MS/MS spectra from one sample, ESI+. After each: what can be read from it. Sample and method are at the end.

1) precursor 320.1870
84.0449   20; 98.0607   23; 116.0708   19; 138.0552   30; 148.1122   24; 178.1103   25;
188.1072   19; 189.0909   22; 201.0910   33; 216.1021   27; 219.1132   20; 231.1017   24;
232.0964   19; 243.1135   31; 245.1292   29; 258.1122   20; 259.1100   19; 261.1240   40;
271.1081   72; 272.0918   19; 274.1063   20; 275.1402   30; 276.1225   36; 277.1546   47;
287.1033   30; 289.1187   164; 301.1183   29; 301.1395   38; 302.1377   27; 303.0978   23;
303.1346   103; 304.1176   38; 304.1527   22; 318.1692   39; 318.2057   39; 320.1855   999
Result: Tentative composition C18H26NO4+. This scan alone may not settle the call. Retention 3.5 min.

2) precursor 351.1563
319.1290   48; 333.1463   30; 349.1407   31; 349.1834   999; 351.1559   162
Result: Tentative composition C17H23N2O6+. This scan alone may not settle the call. Much of the strong signal is not assigned to this ion. Retention 3.5 min.

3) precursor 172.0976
69.0342   40 C4H5O+; 70.0659   527 C4H8N+; 83.0498   49 C5H7O+ (loss of C3H7NO2); 89.0716   55; 95.0497   56 C6H7O+ (loss of C2H7NO2); 98.0606   55 C5H8NO+ (loss of C3H6O2);
99.0446   36; 110.0604   32; 111.0445   235 C6H7O2+ (loss of C2H7NO); 112.0761   999 C6H10NO+ (loss of C2H4O2); 113.0794   59; 125.0964   33;
130.0082   48; 130.0865   197 C6H12NO2+ (loss of C2H2O); 130.9666   76; 139.0391   94; 140.0707   251 C7H10NO2+ (loss of CH4O); 141.0547   38;
143.0857   56; 145.0649   46; 145.1014   58; 148.0187   30; 148.9772   62; 156.1385   34;
170.0810   32; 170.1176   65; 172.0968   195 C8H14NO3+ (precursor)
Result: C8H14NO3+; most likely C8H13NO3 as [M+H]+. No structure assigned. Estimated probability 0.86. Retention 3.5 min.

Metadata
Listed for the study as a whole: Synechococcus, environmental samples
Mass spectrometer: Q Exactive HF-X
Preparation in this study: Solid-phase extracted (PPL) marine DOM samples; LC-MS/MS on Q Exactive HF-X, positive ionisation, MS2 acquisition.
Method: positive mode, MS2, Q Exactive HF-X
Data set: DOM Interlab-LCMS 2021 - lab 18
